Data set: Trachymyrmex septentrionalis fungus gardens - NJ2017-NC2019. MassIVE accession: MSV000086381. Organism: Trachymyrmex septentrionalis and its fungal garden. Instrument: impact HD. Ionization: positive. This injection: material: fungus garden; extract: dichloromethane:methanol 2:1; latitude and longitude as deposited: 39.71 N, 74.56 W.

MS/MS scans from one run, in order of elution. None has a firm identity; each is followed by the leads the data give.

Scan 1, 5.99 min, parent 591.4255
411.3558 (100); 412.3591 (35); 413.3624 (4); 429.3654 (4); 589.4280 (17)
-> Ion formula probably C35H59O7+. This scan alone may not settle the call. Some main peaks are unassigned, so the spectrum may be mixed.

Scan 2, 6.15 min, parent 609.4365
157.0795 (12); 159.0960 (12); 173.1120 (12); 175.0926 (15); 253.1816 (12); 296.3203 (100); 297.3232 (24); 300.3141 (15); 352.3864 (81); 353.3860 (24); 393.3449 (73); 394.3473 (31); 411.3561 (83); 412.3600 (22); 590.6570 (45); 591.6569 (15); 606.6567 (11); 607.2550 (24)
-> Ion formula probably C35H61O8+. Another ion of the same compound would help confirm this.

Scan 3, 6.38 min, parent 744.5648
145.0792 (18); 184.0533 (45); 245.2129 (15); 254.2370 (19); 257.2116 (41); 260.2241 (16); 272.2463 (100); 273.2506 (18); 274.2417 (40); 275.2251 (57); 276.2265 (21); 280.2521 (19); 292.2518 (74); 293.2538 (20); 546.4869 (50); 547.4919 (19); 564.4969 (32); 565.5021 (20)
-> Ion formula probably C41H78NO10+. Some main peaks are unassigned, so the spectrum may be mixed.

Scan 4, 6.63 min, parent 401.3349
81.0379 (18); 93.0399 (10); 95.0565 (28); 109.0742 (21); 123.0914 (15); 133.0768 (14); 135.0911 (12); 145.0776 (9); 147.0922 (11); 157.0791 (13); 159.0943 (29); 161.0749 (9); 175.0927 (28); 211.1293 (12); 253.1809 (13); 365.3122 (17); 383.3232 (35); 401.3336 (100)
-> Neutral losses: H2O to 383.3232, 2 H2O to 365.3122. Fragments with one fitting formula: 123.0914 C7H11N2+.

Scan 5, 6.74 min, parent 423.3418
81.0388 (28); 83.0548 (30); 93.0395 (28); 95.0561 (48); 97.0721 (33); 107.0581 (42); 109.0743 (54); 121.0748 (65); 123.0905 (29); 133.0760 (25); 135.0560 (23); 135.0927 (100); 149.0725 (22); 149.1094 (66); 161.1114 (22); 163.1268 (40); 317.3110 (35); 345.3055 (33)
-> Fragments with one fitting formula: 133.0760 C8H9N2+.

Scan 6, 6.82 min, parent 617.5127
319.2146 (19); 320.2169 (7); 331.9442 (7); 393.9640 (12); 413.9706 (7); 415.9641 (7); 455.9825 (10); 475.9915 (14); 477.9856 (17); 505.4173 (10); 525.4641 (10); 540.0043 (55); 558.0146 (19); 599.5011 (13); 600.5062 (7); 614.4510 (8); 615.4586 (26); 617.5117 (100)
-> Neutral losses: H2O to 599.5011.

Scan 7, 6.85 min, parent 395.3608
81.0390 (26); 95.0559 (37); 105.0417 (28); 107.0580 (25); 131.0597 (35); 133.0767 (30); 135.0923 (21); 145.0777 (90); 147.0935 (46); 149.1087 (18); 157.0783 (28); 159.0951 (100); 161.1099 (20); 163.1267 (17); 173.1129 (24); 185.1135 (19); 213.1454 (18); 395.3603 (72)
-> No annotation.

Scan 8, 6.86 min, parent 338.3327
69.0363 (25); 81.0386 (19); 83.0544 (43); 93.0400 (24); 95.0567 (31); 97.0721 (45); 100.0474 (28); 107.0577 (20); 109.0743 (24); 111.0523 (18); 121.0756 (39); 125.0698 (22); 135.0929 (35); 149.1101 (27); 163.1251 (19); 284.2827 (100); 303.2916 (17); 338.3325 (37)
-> Fragments with one fitting formula: 121.0756 C7H9N2+.

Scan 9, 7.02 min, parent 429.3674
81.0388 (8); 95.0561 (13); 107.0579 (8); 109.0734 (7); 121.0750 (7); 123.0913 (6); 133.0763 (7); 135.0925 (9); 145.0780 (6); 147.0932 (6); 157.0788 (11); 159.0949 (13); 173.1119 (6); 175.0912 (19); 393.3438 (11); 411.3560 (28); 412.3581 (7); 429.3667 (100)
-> Neutral losses: H2O to 411.3560. Fragments with one fitting formula: 133.0763 C8H9N2+, 123.0913 C7H11N2+.

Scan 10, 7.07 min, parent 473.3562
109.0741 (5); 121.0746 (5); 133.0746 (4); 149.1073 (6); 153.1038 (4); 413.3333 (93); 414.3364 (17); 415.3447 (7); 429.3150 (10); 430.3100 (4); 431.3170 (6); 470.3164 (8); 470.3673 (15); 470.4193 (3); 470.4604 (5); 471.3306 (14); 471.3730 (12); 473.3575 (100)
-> Neutral losses: C2H4O2 to 413.3333. Fragments with one fitting formula: 149.1073 C9H13N2+.

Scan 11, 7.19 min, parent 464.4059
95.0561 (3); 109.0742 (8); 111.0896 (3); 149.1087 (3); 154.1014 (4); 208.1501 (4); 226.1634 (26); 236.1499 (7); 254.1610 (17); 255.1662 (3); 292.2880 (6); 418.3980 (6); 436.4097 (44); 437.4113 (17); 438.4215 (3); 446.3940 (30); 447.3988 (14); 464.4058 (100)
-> Neutral losses: H2O to 446.3940, CO to 436.4097.

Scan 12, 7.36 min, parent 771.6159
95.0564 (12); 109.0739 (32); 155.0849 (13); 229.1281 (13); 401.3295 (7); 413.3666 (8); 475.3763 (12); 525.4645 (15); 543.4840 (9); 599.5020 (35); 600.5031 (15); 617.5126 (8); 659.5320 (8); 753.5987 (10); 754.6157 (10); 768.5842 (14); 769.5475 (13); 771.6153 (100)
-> Unassigned.

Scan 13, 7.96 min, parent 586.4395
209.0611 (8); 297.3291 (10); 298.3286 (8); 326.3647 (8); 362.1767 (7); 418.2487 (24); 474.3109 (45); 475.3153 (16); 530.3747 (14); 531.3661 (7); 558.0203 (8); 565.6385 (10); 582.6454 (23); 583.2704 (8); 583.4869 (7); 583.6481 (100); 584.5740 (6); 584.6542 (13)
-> Ion formula probably C36H61NO3P+. This scan alone may not settle the call. Some main peaks are unassigned, so the spectrum may be mixed.

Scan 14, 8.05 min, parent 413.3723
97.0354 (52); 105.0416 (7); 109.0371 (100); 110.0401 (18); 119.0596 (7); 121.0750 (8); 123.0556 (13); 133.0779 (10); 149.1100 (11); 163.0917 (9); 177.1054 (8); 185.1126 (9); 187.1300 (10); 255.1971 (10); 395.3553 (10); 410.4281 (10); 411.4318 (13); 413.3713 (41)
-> Fragments with one fitting formula: 123.0556 C6H7N2O+.

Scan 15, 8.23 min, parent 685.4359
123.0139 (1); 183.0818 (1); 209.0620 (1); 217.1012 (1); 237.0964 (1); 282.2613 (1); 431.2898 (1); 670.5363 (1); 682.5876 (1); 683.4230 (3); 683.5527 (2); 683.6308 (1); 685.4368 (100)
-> Ion formula C42H63NaO4P+; adduct and structure open. Another ion of the same compound would help confirm this.
